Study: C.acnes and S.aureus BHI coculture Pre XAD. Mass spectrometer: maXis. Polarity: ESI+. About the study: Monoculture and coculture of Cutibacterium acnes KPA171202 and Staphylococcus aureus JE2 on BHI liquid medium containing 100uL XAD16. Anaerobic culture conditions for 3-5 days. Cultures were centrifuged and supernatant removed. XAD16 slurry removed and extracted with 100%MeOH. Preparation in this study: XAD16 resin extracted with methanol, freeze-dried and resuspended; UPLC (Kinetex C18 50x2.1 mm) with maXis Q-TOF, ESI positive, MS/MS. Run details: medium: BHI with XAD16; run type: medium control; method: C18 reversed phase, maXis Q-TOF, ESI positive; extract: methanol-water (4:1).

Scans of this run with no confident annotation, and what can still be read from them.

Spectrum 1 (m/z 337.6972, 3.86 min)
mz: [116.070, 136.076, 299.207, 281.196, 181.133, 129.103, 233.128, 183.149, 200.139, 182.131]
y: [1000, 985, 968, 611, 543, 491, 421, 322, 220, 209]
Low-mass fragments fit 129.103 C6H13N2O+, 116.070 C5H10NO2+.

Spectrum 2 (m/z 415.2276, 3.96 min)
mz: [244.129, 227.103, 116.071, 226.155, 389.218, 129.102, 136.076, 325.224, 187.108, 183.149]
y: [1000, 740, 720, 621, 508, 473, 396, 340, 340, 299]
Low-mass fragments fit 129.102 C6H13N2O+, 116.071 C5H10NO2+.

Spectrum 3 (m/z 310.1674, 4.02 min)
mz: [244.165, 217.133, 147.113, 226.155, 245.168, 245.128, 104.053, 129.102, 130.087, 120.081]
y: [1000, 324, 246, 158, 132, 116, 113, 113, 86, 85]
Low-mass fragments fit 130.087 C6H12NO2+, 120.081 C8H10N+.

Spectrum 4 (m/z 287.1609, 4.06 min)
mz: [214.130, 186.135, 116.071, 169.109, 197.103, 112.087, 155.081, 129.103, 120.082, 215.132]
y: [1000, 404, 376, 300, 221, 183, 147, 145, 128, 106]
Low-mass fragments fit 129.103 C6H13N2O+, 120.082 C8H10N+, 116.071 C5H10NO2+.

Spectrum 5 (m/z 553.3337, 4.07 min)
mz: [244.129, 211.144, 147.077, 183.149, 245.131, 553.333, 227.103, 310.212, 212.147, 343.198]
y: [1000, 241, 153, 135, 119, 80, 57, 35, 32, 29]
[M+H]+ of C26H44N6O7; a weak lead is CC(C)CC(N)C(=O)N1CCCC1C(=O)NC(C(=O)N1CCCC1C(=O)NC(CCC(N)=O)C(=O)O)C(C)C or something close to it.
Candidates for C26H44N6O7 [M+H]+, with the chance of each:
  CC(C)CC(N)C(=O)N1CCCC1C(=O)NC(C(=O)N1CCCC1C(=O)NC(CCC(N)=O)C(=O)O)C(C)C (0.54)
  CCC(C)C(N)C(=O)N1CCCC1C(=O)NC(C(=O)N1CCCC1C(=O)NC(CCC(N)=O)C(=O)O)C(C)C (in silico) (0.07)
  not listed (0.39)
Peak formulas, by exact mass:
  m/z 147.077 C5H11N2O3+
  m/z 183.149 C10H19N2O+
  m/z 211.144 C11H19N2O2+
  m/z 227.103 C10H15N2O4+
  m/z 244.129 C10H18N3O4+
  m/z 553.333 precursor

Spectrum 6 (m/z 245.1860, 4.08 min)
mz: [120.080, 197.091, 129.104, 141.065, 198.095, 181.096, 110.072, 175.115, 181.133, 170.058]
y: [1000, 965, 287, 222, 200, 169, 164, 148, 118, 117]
Tentative composition C12H25N2O3+. This spectrum alone may not be enough to confirm it. Some main peaks are unassigned, so the spectrum may be mixed.

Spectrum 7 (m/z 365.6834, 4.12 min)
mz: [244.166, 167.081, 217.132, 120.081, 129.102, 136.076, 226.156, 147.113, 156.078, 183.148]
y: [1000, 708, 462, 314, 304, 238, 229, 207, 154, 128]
Low-mass fragments fit 147.113 C6H15N2O2+, 120.081 C8H10N+.

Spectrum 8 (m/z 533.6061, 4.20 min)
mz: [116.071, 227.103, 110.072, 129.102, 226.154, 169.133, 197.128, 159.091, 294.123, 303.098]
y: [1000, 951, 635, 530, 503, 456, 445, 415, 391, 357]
Low-mass fragments fit 159.091 C10H11N2+, 129.102 C6H13N2O+, 116.071 C5H10NO2+.

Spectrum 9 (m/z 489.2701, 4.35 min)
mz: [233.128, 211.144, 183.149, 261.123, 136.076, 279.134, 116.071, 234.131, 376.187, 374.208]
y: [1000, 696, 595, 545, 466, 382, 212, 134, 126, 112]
[M+H]+ of C25H36N4O6; a weak lead is CC(C)CC(N)C(=O)N1CCCC1C(=O)NC(Cc1ccc(O)cc1)C(=O)N1CCCC1C(=O)O or something close to it.
Candidates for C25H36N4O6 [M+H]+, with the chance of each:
  CC(C)CC(N)C(=O)N1CCCC1C(=O)NC(Cc1ccc(O)cc1)C(=O)N1CCCC1C(=O)O (0.34)
  CCC(C)C(N)C(=O)N1CCCC1C(=O)NC(Cc1ccc(O)cc1)C(=O)N1CCCC1C(=O)O (in silico) (0.06)
  not listed (0.60)
Peak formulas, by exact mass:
  m/z 116.071 C5H10NO2+
  m/z 136.076 C8H10NO+
  m/z 183.149 C10H19N2O+
  m/z 211.144 C11H19N2O2+
  m/z 233.128 C13H17N2O2+
  m/z 261.123 C14H17N2O3+
  m/z 279.134 C14H19N2O4+
  m/z 374.208 C20H28N3O4+
  m/z 376.187 C19H26N3O5+

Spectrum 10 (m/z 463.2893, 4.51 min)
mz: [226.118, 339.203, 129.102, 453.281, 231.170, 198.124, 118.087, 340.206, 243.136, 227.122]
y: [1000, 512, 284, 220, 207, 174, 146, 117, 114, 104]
Low-mass fragments fit 129.102 C6H13N2O+, 118.087 C5H12NO2+.

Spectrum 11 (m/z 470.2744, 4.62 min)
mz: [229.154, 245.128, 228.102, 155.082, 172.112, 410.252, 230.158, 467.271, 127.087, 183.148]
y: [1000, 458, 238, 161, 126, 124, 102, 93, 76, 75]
Low-mass fragments fit 172.112 C12H14N+, 127.087 C6H11N2O+.

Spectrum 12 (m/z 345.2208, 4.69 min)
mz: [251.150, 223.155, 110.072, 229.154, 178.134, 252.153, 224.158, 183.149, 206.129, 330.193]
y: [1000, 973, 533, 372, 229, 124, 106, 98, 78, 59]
Likely magnesium adduct ion: MgC13H34N2O5Na+.

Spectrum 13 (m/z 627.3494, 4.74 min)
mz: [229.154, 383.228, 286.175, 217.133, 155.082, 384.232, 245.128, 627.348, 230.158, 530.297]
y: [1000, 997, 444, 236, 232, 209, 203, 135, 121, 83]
Likely Isoleucine, L-prolyl-phenylalanyl-prolylglycyl-prolyl-, CCC(C)C(NC(=O)C1CCCN1C(=O)CNC(=O)C1CCCN1C(=O)C(Cc1ccccc1)NC(=O)C1CCCN1)C(=O)O or a close isomer (C32H46N6O7, [M+H]+).
Candidates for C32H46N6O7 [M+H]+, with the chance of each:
  Isoleucine, L-prolyl-phenylalanyl-prolylglycyl-prolyl-, CCC(C)C(NC(=O)C1CCCN1C(=O)CNC(=O)C1CCCN1C(=O)C(Cc1ccccc1)NC(=O)C1CCCN1)C(=O)O (0.71)
  CC(C)CC(NC(=O)C1CCCN1C(=O)CNC(=O)C1CCCN1C(=O)C(Cc1ccccc1)NC(=O)C1CCCN1)C(=O)O (in silico) (0.03)
  not listed (0.26)
Peak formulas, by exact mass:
  m/z 155.082 C7H11N2O2+
  m/z 217.133 C13H17N2O+
  m/z 229.154 C11H21N2O3+
  m/z 245.128 C14H17N2O2+
  m/z 286.175 C13H24N3O4+
  m/z 383.228 C18H31N4O5+
  m/z 530.297 C27H40N5O6+ loss of C5H7NO
  m/z 627.348 precursor

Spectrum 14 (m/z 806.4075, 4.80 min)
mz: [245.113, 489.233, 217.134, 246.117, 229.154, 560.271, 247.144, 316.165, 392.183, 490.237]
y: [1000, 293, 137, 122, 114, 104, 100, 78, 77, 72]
[M+H]+ of C41H55N7O10; a weak lead is CC(NC(=O)C(NC(=O)C(N)Cc1ccccc1)C(C)C)C(=O)N1CCCC1C(=O)NC(Cc1ccccc1)C(=O)N1CCCC1C(=O)NC(CCC(=O)O)C(=O)O or something close to it.
Candidates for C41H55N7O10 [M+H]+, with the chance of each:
  CC(NC(=O)C(NC(=O)C(N)Cc1ccccc1)C(C)C)C(=O)N1CCCC1C(=O)NC(Cc1ccccc1)C(=O)N1CCCC1C(=O)NC(CCC(=O)O)C(=O)O (0.60)
  not listed (0.40)
Peak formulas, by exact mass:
  m/z 217.134 C13H17N2O+
  m/z 229.154 C11H21N2O3+
  m/z 247.144 C14H19N2O2+
  m/z 316.165 C17H22N3O3+
  m/z 489.233 C24H33N4O7+
  m/z 560.271 C27H38N5O8+

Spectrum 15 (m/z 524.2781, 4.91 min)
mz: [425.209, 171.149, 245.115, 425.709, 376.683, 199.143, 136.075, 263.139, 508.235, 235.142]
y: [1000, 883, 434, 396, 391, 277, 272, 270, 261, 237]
Low-mass fragments fit 171.149 C9H19N2O+.

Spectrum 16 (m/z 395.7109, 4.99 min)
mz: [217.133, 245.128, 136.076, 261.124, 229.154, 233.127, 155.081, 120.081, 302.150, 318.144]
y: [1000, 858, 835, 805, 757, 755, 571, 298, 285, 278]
Low-mass fragments fit 120.081 C8H10N+.

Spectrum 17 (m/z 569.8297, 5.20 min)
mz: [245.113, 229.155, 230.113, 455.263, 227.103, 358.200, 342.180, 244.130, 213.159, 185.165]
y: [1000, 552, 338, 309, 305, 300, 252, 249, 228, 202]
Unassigned.

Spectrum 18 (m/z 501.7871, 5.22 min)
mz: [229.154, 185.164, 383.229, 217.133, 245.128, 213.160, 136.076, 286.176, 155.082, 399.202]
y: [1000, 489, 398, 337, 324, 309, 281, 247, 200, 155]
Low-mass fragments fit 155.082 C7H11N2O2+, 136.076 C8H10NO+.

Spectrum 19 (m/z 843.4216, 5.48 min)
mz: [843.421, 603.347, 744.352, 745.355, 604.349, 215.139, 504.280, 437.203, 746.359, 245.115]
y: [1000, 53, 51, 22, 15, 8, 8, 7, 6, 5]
C38H60N8NaO12+; most likely C38H60N8O12 as [M+Na]+. No structure assigned. Another ion of the same compound would help confirm this.
Peak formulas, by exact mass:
  m/z 215.139 C10H19N2O3+
  m/z 744.352 C33H51N7NaO11+ loss of C5H9NO
  m/z 843.421 precursor

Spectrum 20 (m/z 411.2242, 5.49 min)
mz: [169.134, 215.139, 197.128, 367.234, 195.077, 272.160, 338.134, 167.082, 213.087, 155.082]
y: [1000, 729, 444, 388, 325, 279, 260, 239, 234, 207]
Mass differences fit CO2 to 367.234. Low-mass fragments fit 169.134 C9H17N2O+, 167.082 C8H11N2O2+, 155.082 C7H11N2O2+. Formula candidates: C19H31N4O6+ (88% of fragment height).

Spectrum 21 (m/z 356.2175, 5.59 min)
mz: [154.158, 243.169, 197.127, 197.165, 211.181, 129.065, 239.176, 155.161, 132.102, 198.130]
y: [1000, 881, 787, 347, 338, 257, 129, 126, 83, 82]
Tentative composition C17H30N3O5+.
Peak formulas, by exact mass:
  m/z 129.065 C5H9N2O2+
  m/z 132.102 C6H14NO2+
  m/z 154.158 C10H20N+
  m/z 197.165 C11H21N2O+
  m/z 211.181 C12H23N2O+
  m/z 239.176 C13H23N2O2+
  m/z 243.169 C12H23N2O3+

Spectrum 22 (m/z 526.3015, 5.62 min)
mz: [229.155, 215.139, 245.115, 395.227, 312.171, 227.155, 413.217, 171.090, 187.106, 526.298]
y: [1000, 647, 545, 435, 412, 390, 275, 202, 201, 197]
Unassigned.

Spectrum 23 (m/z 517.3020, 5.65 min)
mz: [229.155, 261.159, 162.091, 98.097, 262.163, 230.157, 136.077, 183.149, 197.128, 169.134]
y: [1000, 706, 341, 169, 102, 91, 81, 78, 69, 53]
Tentative composition C27H41N4O6+.
Peak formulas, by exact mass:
  m/z 98.097 C6H12N+
  m/z 162.091 C10H12NO+
  m/z 169.134 C9H17N2O+
  m/z 183.149 C10H19N2O+
  m/z 197.128 C10H17N2O2+
  m/z 229.155 C11H21N2O3+
  m/z 261.159 C15H21N2O2+

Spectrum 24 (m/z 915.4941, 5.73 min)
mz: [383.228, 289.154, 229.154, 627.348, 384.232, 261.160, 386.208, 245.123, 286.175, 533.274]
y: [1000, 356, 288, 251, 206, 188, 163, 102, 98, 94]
Tentative composition C48H67N8O10+. This scan alone may not settle the call.
Peak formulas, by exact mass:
  m/z 229.154 C11H21N2O3+
  m/z 245.123 C9H17N4O4+
  m/z 261.160 C15H21N2O2+
  m/z 289.154 C16H21N2O3+

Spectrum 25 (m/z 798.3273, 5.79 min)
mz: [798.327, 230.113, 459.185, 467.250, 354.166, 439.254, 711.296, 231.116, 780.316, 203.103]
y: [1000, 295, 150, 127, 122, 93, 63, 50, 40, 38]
C35H49N7NaO13+; most likely C35H49N7O13 as [M+Na]+. No structure assigned. Another ion of the same compound would help confirm this.
Peak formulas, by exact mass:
  m/z 203.103 C8H15N2O4+
  m/z 780.316 C35H47N7NaO12+ loss of H2O
  m/z 798.327 precursor

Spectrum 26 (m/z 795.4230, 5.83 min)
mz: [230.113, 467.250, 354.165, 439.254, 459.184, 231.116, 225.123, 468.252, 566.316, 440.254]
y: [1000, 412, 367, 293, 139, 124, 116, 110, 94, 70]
C36H59N8O12+; most likely C36H58N8O12 as [M+H]+. No structure assigned.
Candidates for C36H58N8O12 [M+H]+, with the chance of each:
  CCC(C)C(NC(=O)C(CCC(=O)O)NC(=O)C(CC(C)C)NC(=O)C1CCC(=O)N1)C(=O)NC(C(=O)N1CCCC1C(=O)NC(CC(N)=O)C(=O)O)C(C)C (in silico) (0.08)
  CCC(C)C(NC(=O)C1CCC(=O)N1)C(=O)NC(CCC(=O)O)C(=O)NC(C(=O)NC(C(=O)N1CCCC1C(=O)NC(CC(N)=O)C(=O)O)C(C)C)C(C)CC (in silico) (0.03)
  not listed (0.89)
Peak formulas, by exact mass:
  m/z 225.123 C11H17N2O3+
  m/z 230.113 C9H16N3O4+
  m/z 354.165 C16H24N3O6+

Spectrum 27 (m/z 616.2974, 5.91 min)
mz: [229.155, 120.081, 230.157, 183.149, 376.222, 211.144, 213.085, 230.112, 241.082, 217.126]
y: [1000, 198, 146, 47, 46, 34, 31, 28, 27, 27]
C30H42N5O9+; most likely C30H41N5O9 as [M+H]+. No structure assigned.
Candidates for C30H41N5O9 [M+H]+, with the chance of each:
  CCC(C)C(NC(=O)C1CCCN1C(=O)C(Cc1ccccc1)NC(=O)C(CCC(=O)O)NC(=O)C1CCC(=O)N1)C(=O)O (in silico) (0.07)
  CC(C)CC(NC(=O)C1CCCN1C(=O)C(Cc1ccccc1)NC(=O)C(CCC(=O)O)NC(=O)C1CCC(=O)N1)C(=O)O (in silico) (0.04)
  not listed (0.89)
Peak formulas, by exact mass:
  m/z 120.081 C8H10N+
  m/z 183.149 C10H19N2O+
  m/z 229.155 C11H21N2O3+
  m/z 376.222 C20H30N3O4+

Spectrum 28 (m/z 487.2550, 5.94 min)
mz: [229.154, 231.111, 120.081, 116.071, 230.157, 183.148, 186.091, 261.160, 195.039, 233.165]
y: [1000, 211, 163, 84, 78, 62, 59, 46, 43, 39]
C25H35N4O6+; most likely C25H34N4O6 as [M+H]+. No structure assigned.
Candidates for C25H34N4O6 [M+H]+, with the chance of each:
  CC(C)CC(NC(=O)C1CCCN1C(=O)C(Cc1ccccc1)NC(=O)C1CCC(=O)N1)C(=O)O (in silico) (0.08)
  CCC(C)C(NC(=O)C1CCCN1C(=O)C(Cc1ccccc1)NC(=O)C1CCC(=O)N1)C(=O)O (in silico) (0.08)
  not listed (0.84)
Peak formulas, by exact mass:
  m/z 116.071 C5H10NO2+
  m/z 120.081 C8H10N+
  m/z 186.091 C12H12NO+
  m/z 229.154 C11H21N2O3+
  m/z 261.160 C15H21N2O2+

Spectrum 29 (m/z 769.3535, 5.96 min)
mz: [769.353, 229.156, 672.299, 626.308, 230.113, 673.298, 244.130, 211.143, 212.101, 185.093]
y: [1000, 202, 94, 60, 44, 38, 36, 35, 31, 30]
C39H50N6NaO9+; most likely C39H50N6O9 as [M+Na]+. No structure assigned. Another ion of the same compound would help confirm this.
Peak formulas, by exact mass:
  m/z 185.093 C11H14NaO+
  m/z 211.143 C9H17N5O+•
  m/z 212.101 C7H15N3NaO3+
  m/z 230.113 C9H16N3O4+
  m/z 769.353 precursor

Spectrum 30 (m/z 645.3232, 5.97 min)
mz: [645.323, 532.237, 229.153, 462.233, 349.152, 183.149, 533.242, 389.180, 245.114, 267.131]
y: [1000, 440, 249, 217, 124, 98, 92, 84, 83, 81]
C29H46N6NaO9+; most likely C29H46N6O9 as [M+Na]+. No structure assigned. This scan alone may not settle the call.
Peak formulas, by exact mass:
  m/z 183.149 C10H19N2O+
  m/z 532.237 C23H35N5NaO8+

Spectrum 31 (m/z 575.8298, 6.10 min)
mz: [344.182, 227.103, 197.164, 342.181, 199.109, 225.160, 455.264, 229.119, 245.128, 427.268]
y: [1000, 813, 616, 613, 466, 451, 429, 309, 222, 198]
Unknown.

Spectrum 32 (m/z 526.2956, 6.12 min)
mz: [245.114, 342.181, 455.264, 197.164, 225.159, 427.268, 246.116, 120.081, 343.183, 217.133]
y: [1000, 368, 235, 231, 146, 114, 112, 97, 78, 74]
Low-mass fragments fit 120.081 C8H10N+.

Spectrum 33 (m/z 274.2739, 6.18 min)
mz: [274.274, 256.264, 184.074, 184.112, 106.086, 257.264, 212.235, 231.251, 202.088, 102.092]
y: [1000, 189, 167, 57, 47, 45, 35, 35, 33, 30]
Mass differences fit H2O to 256.264. Low-mass fragments fit 106.086 C4H12NO2+, 102.092 C5H12NO+.

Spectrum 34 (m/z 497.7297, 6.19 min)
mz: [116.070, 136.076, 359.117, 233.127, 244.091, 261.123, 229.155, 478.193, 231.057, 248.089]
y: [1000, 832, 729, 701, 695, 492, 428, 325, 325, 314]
Low-mass fragments fit 136.076 C8H10NO+, 116.070 C5H10NO2+.
